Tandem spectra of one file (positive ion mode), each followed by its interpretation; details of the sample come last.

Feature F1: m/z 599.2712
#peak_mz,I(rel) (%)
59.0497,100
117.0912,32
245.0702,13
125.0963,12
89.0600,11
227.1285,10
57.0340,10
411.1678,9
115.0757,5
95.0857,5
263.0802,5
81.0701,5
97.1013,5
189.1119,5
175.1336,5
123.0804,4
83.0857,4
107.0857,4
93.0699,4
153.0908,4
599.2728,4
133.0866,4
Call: Small ions: 125.0963 C8H13O+, 117.0912 C6H13O2+, 115.0757 C6H11O2+, 97.1013 C7H13+, 95.0857 C7H11+, 89.0600 C4H9O2+, 81.0701 C6H9+, 59.0497 C3H7O+, 57.0340 C3H5O+. Formula: undetermined. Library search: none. Elutes at 318 s.

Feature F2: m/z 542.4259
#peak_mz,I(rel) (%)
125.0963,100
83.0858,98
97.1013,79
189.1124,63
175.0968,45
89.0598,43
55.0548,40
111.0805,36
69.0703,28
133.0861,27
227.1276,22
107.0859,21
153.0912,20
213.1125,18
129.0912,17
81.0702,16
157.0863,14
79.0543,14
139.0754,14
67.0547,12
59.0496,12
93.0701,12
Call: Likely formula C27H56O9 ([M+NH4]+, ion C27H60NO9+). A better scan would help confirm this. (p = 0.91). Elutes at 315 s.
Peaks:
- 227.1276: C12H19O4+
- 213.1125: C11H17O4+
- 189.1124: C9H17O4+
- 175.0968: C8H15O4+
- 157.0863: C8H13O3+
- 153.0912: C9H13O2+
- 139.0754: C8H11O2+
- 133.0861: C6H13O3+
- 129.0912: C7H13O2+
- 125.0963: C8H13O+
- 111.0805: C7H11O+
- 107.0859: C8H11+
- 97.1013: C7H13+
- 93.0701: C7H9+
- 89.0598: C4H9O2+
- 83.0858: C6H11+
- 81.0702: C6H9+
- 79.0543: C6H7+
- 69.0703: C5H9+
- 67.0547: C5H7+
- 59.0496: C3H7O+
- 55.0548: C4H7+
Possible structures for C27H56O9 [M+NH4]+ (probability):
- CCCCCCCCCCCC(O)COCCOCCOCCOCCOCCOCCOCCO (in silico), p=0.08
- CCCCCCCCCCCCOCOCCOCCOCCOCCOCCOCCOCCO, p=0.04
- something else, p=0.88

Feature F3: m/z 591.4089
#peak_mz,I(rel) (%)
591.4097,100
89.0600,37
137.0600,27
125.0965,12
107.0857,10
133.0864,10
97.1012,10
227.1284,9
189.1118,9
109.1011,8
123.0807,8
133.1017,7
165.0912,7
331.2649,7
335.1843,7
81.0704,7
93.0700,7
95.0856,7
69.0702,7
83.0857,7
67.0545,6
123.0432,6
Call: [M+Na]+ of C29H60O10; a weak lead is CCCCCCCCCCCOCCOCCOCCOCCOCCOCCOCCOCCOCCO or something close to it. Another ion of the same compound would help confirm this. (p = 0.52). Elutes at 316 s.
Peaks:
- 591.4097: precursor
- 227.1284: C12H19O4+
- 189.1118: C9H17O4+
- 165.0912: C10H13O2+
- 137.0600: C8H9O2+
- 133.1017: C10H13+
- 133.0864: C6H13O3+
- 125.0965: C8H13O+
- 123.0807: C8H11O+
- 123.0432: C7H7O2+
- 109.1011: C8H13+
- 107.0857: C8H11+
- 97.1012: C7H13+
- 95.0856: C7H11+
- 93.0700: C7H9+
- 89.0600: C4H9O2+
- 83.0857: C6H11+
- 81.0704: C6H9+
- 69.0702: C5H9+
- 67.0545: C5H7+

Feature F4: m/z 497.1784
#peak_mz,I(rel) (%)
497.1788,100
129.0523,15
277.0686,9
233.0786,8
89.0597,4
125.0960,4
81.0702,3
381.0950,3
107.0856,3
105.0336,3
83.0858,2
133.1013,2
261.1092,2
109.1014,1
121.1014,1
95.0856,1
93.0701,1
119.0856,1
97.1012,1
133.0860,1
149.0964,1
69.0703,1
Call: Likely formula C25H30O9 ([M+Na]+, ion C25H30NaO9+). (p = 0.72). Elutes at 318 s.
Peaks:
- 497.1788: precursor
- 381.0950: C19H18NaO7+ (C6H12O2 lost)
- 277.0686: C12H14NaO6+
- 261.1092: C13H18NaO4+
- 233.0786: C11H14NaO4+
- 149.0964: C10H13O+
- 133.1013: C10H13+
- 133.0860: C6H13O3+
- 129.0523: C4H10NaO3+
- 125.0960: C8H13O+
- 121.1014: C9H13+
- 119.0856: C9H11+
- 109.1014: C8H13+
- 107.0856: C8H11+
- 105.0336: C7H5O+
- 97.1012: C7H13+
- 95.0856: C7H11+
- 93.0701: C7H9+
- 89.0597: C4H9O2+
- 83.0858: C6H11+
- 81.0702: C6H9+
- 69.0703: C5H9+

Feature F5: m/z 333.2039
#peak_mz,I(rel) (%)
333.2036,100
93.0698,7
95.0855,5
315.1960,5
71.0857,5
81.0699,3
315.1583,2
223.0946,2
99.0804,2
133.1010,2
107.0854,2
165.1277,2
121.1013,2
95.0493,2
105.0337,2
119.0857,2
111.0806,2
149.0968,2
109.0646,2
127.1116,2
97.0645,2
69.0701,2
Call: Tentative composition C18H30NaO4+. Another ion of the same compound would help confirm this. (p = 0.90). Elutes at 317 s.
Peaks:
- 333.2036: precursor
- 223.0946: C10H16NaO4+ (C8H14 lost)
- 165.1277: C11H17O+ (C7H13NaO3 lost)
- 149.0968: C10H13O+ (C8H17NaO3 lost)
- 133.1010: C10H13+
- 127.1116: C8H15O+
- 121.1013: C9H13+
- 119.0857: C9H11+
- 111.0806: C7H11O+
- 109.0646: C7H9O+
- 107.0854: C8H11+
- 105.0337: C7H5O+
- 99.0804: C6H11O+
- 97.0645: C6H9O+
- 95.0855: C7H11+
- 95.0493: C6H7O+
- 93.0698: C7H9+
- 81.0699: C6H9+
- 71.0857: C5H11+
- 69.0701: C5H9+

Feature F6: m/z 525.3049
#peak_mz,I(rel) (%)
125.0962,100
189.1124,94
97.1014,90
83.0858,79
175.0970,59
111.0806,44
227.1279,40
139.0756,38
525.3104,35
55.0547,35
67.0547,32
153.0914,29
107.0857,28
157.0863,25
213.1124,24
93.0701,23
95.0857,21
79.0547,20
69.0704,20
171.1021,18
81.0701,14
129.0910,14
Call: Ranked ion formulas (unconfirmed): C28H45O9+ (100% of fragment height). Under C28H45O9+: fragment formulas: 227.1279 C12H19O4+, 213.1124 C11H17O4+, 189.1124 C9H17O4+, 175.0970 C8H15O4+, 171.1021 C9H15O3+, 157.0863 C8H13O3+, 153.0914 C9H13O2+, 139.0756 C8H11O2+, 129.0910 C7H13O2+, 125.0962 C8H13O+, 111.0806 C7H11O+, 107.0857 C8H11+, 97.1014 C7H13+, 95.0857 C7H11+, 93.0701 C7H9+, 83.0858 C6H11+, 81.0701 C6H9+, 79.0547 C6H7+, 69.0704 C5H9+, 67.0547 C5H7+, 55.0547 C4H7+. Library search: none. Elutes at 315 s.

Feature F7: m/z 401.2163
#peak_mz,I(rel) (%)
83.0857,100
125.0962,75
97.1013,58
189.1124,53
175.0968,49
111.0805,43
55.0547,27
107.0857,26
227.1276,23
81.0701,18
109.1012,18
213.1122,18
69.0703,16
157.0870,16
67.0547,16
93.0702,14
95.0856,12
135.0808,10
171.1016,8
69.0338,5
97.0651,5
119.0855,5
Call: Tentative composition C20H33O8+. (p = 0.70). Elutes at 312 s.
Peaks:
- 227.1276: C12H19O4+ (C8H14O4 lost)
- 213.1122: C11H17O4+ (C9H16O4 lost)
- 189.1124: C9H17O4+
- 175.0968: C8H15O4+
- 171.1016: C9H15O3+
- 157.0870: C8H13O3+
- 135.0808: C9H11O+
- 125.0962: C8H13O+
- 119.0855: C9H11+
- 111.0805: C7H11O+
- 109.1012: C8H13+
- 107.0857: C8H11+
- 97.1013: C7H13+
- 97.0651: C6H9O+
- 95.0856: C7H11+
- 93.0702: C7H9+
- 83.0857: C6H11+
- 81.0701: C6H9+
- 69.0703: C5H9+
- 69.0338: C4H5O+
- 67.0547: C5H7+
- 55.0547: C4H7+

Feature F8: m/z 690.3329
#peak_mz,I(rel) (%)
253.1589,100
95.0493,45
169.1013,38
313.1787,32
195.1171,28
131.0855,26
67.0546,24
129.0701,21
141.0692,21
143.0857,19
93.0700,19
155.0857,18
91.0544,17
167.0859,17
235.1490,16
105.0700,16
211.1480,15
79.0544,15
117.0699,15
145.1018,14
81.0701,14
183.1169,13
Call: Likely formula C32H48O15 ([M+NH4]+, ion C32H52NO15+). (p = 0.81). Elutes at 314 s.
Peaks:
- 253.1589: C18H21O+
- 235.1490: C18H19+
- 211.1480: C16H19+
- 195.1171: C15H15+
- 183.1169: C14H15+
- 169.1013: C13H13+
- 167.0859: C13H11+
- 155.0857: C12H11+
- 145.1018: C11H13+
- 143.0857: C11H11+
- 141.0692: C11H9+
- 131.0855: C10H11+
- 129.0701: C10H9+
- 117.0699: C9H9+
- 105.0700: C8H9+
- 95.0493: C6H7O+
- 93.0700: C7H9+
- 91.0544: C7H7+
- 81.0701: C6H9+
- 79.0544: C6H7+
- 67.0546: C5H7+

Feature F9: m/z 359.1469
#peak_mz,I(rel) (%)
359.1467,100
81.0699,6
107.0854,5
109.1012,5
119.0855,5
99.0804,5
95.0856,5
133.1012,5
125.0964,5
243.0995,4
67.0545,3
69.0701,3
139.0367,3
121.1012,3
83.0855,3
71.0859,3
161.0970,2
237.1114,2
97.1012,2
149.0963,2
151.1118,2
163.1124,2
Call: Tentative composition C18H24NaO6+. A better scan would help confirm this. (p = 0.79). Elutes at 317 s.
Peaks:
- 359.1467: precursor
- 243.0995: C13H16NaO3+ (C5H8O3 lost)
- 163.1124: C11H15O+ (C7H9NaO5 lost)
- 161.0970: C11H13O+ (C7H11NaO5 lost)
- 151.1118: C10H15O+
- 149.0963: C10H13O+
- 139.0367: C5H8NaO3+
- 133.1012: C10H13+
- 125.0964: C8H13O+
- 121.1012: C9H13+
- 119.0855: C9H11+
- 109.1012: C8H13+
- 107.0854: C8H11+
- 99.0804: C6H11O+
- 97.1012: C7H13+
- 95.0856: C7H11+
- 83.0855: C6H11+
- 81.0699: C6H9+
- 71.0859: C5H11+
- 69.0701: C5H9+
- 67.0545: C5H7+

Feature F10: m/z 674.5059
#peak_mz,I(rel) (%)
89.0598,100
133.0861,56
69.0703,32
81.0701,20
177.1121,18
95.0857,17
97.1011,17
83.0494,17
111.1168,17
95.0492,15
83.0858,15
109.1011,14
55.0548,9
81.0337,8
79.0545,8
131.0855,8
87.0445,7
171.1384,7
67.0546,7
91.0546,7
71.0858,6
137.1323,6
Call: [M+NH4]+ of C33H68O12; a weak lead is CCCCCCCCCCCOCCOCCOCCOCCOCCOCCOCCOCCOCCOCCOCCO or something close to it. (p = 0.51). Elutes at 318 s.
Peaks:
- 177.1121: C8H17O4+
- 171.1384: C10H19O2+
- 137.1323: C10H17+
- 133.0861: C6H13O3+
- 131.0855: C10H11+
- 111.1168: C8H15+
- 109.1011: C8H13+
- 97.1011: C7H13+
- 95.0857: C7H11+
- 95.0492: C6H7O+
- 91.0546: C7H7+
- 89.0598: C4H9O2+
- 87.0445: C4H7O2+
- 83.0858: C6H11+
- 83.0494: C5H7O+
- 81.0701: C6H9+
- 81.0337: C5H5O+
- 79.0545: C6H7+
- 71.0858: C5H11+
- 69.0703: C5H9+
- 67.0546: C5H7+
- 55.0548: C4H7+

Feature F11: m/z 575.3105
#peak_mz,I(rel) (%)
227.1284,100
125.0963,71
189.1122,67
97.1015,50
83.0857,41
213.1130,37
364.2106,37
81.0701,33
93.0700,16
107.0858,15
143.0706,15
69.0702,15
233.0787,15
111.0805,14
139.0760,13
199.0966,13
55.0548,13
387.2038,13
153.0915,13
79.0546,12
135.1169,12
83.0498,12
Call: Small ions: 153.0915 C9H13O2+, 143.0706 C7H11O3+, 139.0760 C8H11O2+, 135.1169 C10H15+, 125.0963 C8H13O+, 111.0805 C7H11O+, 107.0858 C8H11+, 97.1015 C7H13+, 93.0700 C7H9+, 83.0857 C6H11+, 83.0498 C5H7O+, 81.0701 C6H9+, 79.0546 C6H7+, 69.0702 C5H9+, 55.0548 C4H7+. Formula: undetermined. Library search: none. Elutes at 312 s.

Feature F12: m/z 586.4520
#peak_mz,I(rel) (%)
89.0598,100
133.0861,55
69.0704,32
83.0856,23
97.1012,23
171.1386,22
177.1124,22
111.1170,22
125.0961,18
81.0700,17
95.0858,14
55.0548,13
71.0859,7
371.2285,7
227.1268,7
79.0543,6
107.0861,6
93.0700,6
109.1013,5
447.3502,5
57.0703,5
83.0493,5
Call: [M+NH4]+ of C29H60O10; a weak lead is CCCCCCCCCCCOCCOCCOCCOCCOCCOCCOCCOCCOCCO or something close to it. (p = 0.52). Elutes at 316 s.
Peaks:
- 371.2285: C16H35O9+
- 177.1124: C8H17O4+
- 171.1386: C10H19O2+
- 133.0861: C6H13O3+
- 125.0961: C8H13O+
- 111.1170: C8H15+
- 109.1013: C8H13+
- 107.0861: C8H11+
- 97.1012: C7H13+
- 95.0858: C7H11+
- 93.0700: C7H9+
- 89.0598: C4H9O2+
- 83.0856: C6H11+
- 83.0493: C5H7O+
- 81.0700: C6H9+
- 79.0543: C6H7+
- 71.0859: C5H11+
- 69.0704: C5H9+
- 57.0703: C4H9+
- 55.0548: C4H7+
Possible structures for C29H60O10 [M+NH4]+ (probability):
- CCCCCCCCCCCC(O)COCCOCCOCCOCCOCCOCCOCCOCCO (in silico), p=0.11
- CCCCCCCCCCCOCCOCCOCCOCCOCCOCCOCCOCCOCCO, p=0.05
- something else, p=0.84

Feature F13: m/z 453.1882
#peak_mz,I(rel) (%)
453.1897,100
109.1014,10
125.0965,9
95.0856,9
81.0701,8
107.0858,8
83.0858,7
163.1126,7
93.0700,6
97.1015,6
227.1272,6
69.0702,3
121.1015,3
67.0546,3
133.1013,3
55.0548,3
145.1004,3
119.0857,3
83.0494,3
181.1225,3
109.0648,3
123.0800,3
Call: Small ions: 163.1126 C11H15O+, 133.1013 C10H13+, 125.0965 C8H13O+, 121.1015 C9H13+, 119.0857 C9H11+, 109.1014 C8H13+, 109.0648 C7H9O+, 107.0858 C8H11+, 97.1015 C7H13+, 95.0856 C7H11+, 93.0700 C7H9+, 83.0858 C6H11+, 83.0494 C5H7O+, 81.0701 C6H9+, 69.0702 C5H9+, 67.0546 C5H7+, 55.0548 C4H7+. Ranked ion formulas (unconfirmed): C19H34O10P+ (96% of fragment height); C24H30NaO7+ (96% of fragment height). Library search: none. Elutes at 317 s.

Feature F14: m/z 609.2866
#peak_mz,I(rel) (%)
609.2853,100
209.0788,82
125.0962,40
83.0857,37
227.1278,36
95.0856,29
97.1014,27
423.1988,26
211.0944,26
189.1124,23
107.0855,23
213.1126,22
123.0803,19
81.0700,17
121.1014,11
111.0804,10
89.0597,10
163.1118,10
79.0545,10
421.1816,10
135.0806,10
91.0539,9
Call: Small ions: 163.1118 C11H15O+, 135.0806 C9H11O+, 125.0962 C8H13O+, 123.0803 C8H11O+, 121.1014 C9H13+, 111.0804 C7H11O+, 107.0855 C8H11+, 97.1014 C7H13+, 95.0856 C7H11+, 91.0539 C7H7+, 89.0597 C4H9O2+, 83.0857 C6H11+, 81.0700 C6H9+, 79.0545 C6H7+. Formula: undetermined. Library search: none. Elutes at 315 s.

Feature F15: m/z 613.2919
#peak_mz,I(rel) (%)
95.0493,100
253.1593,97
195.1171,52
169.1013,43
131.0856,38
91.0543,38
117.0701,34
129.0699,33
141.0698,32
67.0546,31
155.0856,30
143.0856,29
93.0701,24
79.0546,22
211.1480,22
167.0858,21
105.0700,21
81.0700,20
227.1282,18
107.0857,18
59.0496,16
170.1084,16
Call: Small ions: 169.1013 C13H13+, 155.0856 C12H11+, 143.0856 C11H11+, 141.0698 C11H9+, 131.0856 C10H11+, 129.0699 C10H9+, 117.0701 C9H9+, 107.0857 C8H11+, 105.0700 C8H9+, 95.0493 C6H7O+, 93.0701 C7H9+, 91.0543 C7H7+, 81.0700 C6H9+, 79.0546 C6H7+, 67.0546 C5H7+, 59.0496 C3H7O+. Commonly read as 91.0543 (benzyl or tropylium), though other structures fit. Ranked ion formulas (unconfirmed): C24H45N4O14+ (100% of fragment height). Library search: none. Elutes at 314 s.

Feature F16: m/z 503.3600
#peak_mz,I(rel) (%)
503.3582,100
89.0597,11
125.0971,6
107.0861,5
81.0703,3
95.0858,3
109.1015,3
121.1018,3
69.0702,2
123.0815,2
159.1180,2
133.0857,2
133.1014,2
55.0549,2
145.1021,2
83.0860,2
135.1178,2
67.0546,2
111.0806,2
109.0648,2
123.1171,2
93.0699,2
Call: Small ions: 133.1014 C10H13+, 123.1171 C9H15+, 121.1018 C9H13+, 111.0806 C7H11O+, 109.1015 C8H13+, 109.0648 C7H9O+, 107.0861 C8H11+, 95.0858 C7H11+, 93.0699 C7H9+, 89.0597 C4H9O2+, 83.0860 C6H11+, 81.0703 C6H9+, 69.0702 C5H9+, 67.0546 C5H7+, 55.0549 C4H7+. Commonly read as 89.0597 (polyethylene glycol unit), though other structures fit. Formula: undetermined. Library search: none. Elutes at 318 s.

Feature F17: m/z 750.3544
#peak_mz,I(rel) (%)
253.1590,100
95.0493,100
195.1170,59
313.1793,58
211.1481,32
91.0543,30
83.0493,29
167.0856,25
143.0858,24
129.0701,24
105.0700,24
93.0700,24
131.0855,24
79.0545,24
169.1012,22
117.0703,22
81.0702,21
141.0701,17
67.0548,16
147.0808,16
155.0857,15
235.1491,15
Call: Likely formula C34H52O17 ([M+NH4]+, ion C34H56NO17+). (p = 0.75). Elutes at 315 s.
Peaks:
- 313.1793: C20H25O3+
- 253.1590: C18H21O+
- 235.1491: C18H19+
- 211.1481: C16H19+
- 195.1170: C15H15+
- 169.1012: C13H13+
- 167.0856: C13H11+
- 155.0857: C12H11+
- 147.0808: C10H11O+
- 143.0858: C11H11+
- 141.0701: C11H9+
- 131.0855: C10H11+
- 129.0701: C10H9+
- 117.0703: C9H9+
- 105.0700: C8H9+
- 95.0493: C6H7O+
- 93.0700: C7H9+
- 91.0543: C7H7+
- 83.0493: C5H7O+
- 81.0702: C6H9+
- 79.0545: C6H7+
- 67.0548: C5H7+

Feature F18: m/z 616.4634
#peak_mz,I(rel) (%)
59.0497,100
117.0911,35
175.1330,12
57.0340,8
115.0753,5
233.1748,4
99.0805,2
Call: [M+NH4]+ of C30H62O11, probably PPG (10), CC(O)COC(C)COC(C)COC(C)COC(C)COC(C)COC(C)COC(C)COC(C)COC(C)CO. Class: Organooxygen compounds. (p = 0.81). Elutes at 313 s.
Peaks:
- 175.1330: C9H19O3+
- 117.0911: C6H13O2+
- 115.0753: C6H11O2+
- 59.0497: C3H7O+
- 57.0340: C3H5O+
Possible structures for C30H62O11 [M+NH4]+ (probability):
- PPG (10), CC(O)COC(C)COC(C)COC(C)COC(C)COC(C)COC(C)COC(C)COC(C)COC(C)CO, p=0.81
- CC(O)COC(C)COC(C)COC(C)COC(C)COCC(C)OCC(C)OCC(C)OCC(C)OCC(C)O, p=0.06
- something else, p=0.13

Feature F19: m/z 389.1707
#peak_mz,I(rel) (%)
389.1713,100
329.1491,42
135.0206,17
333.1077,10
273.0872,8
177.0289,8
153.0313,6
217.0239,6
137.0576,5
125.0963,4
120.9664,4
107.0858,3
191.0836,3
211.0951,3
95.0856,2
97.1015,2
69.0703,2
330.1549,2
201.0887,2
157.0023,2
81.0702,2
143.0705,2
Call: Likely formula C16H31O7P ([M+Na]+, ion C16H31NaO7P+). (p = 0.88). Elutes at 313 s.
Peaks:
- 389.1713: precursor
- 333.1077: C12H23NaO7P+ (C4H8 lost)
- 329.1491: C14H27NaO5P+ (C2H4O2 lost)
- 273.0872: C10H19NaO5P+ (C6H12O2 lost)
- 217.0239: C6H11NaO5P+ (C10H20O2 lost)
- 211.0951: C9H16NaO4+ (C7H15O3P lost)
- 177.0289: C4H11NaO4P+
- 157.0023: C4H7NaO3P+
- 143.0705: C7H11O3+
- 137.0576: C6H10NaO2+
- 125.0963: C8H13O+
- 107.0858: C8H11+
- 97.1015: C7H13+
- 95.0856: C7H11+
- 81.0702: C6H9+
- 69.0703: C5H9+

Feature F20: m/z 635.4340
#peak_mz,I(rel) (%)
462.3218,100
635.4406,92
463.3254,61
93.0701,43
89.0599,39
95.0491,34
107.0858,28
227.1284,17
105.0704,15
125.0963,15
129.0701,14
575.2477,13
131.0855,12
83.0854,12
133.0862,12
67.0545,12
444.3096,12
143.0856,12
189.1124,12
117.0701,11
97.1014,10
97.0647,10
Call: Small ions: 143.0856 C11H11+, 133.0862 C6H13O3+, 131.0855 C10H11+, 129.0701 C10H9+, 125.0963 C8H13O+, 117.0701 C9H9+, 107.0858 C8H11+, 105.0704 C8H9+, 97.1014 C7H13+, 97.0647 C6H9O+, 95.0491 C6H7O+, 93.0701 C7H9+, 89.0599 C4H9O2+, 83.0854 C6H11+, 67.0545 C5H7+. Commonly read as 89.0599 (polyethylene glycol unit), though other structures fit. Formula: undetermined. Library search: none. Elutes at 317 s.

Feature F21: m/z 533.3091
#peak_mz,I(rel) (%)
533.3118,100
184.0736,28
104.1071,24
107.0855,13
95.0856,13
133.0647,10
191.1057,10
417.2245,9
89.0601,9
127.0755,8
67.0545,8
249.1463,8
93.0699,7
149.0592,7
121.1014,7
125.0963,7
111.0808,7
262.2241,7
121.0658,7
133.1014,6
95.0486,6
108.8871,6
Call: Small ions: 133.1014 C10H13+, 127.0755 C7H11O2+, 125.0963 C8H13O+, 121.1014 C9H13+, 111.0808 C7H11O+, 107.0855 C8H11+, 104.1071 C5H14NO+, 95.0856 C7H11+, 93.0699 C7H9+, 89.0601 C4H9O2+, 67.0545 C5H7+. Commonly read as 104.1071 (choline), 89.0601 (polyethylene glycol unit), though other structures fit. Formula: undetermined. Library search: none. Elutes at 315 s.

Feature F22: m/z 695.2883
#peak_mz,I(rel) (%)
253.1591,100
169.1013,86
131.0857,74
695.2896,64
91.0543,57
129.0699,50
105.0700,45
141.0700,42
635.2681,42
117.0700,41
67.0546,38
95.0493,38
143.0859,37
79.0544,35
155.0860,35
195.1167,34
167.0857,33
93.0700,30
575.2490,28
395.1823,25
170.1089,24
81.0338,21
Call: Likely formula C32H48O15 ([M+Na]+, ion C32H48NaO15+). Another ion of the same compound would help confirm this. (p = 0.74). Elutes at 313 s.
Peaks:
- 695.2896: precursor
- 635.2681: C30H44NaO13+ (C2H4O2 lost)
- 395.1823: C22H28NaO5+
- 253.1591: C18H21O+
- 195.1167: C15H15+
- 170.1089: C13H14+•
- 169.1013: C13H13+
- 167.0857: C13H11+
- 155.0860: C12H11+
- 143.0859: C11H11+
- 141.0700: C11H9+
- 131.0857: C10H11+
- 129.0699: C10H9+
- 117.0700: C9H9+
- 105.0700: C8H9+
- 95.0493: C6H7O+
- 93.0700: C7H9+
- 91.0543: C7H7+
- 81.0338: C5H5O+
- 79.0544: C6H7+
- 67.0546: C5H7+

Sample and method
Mass spectrometer: Q Exactive
Sample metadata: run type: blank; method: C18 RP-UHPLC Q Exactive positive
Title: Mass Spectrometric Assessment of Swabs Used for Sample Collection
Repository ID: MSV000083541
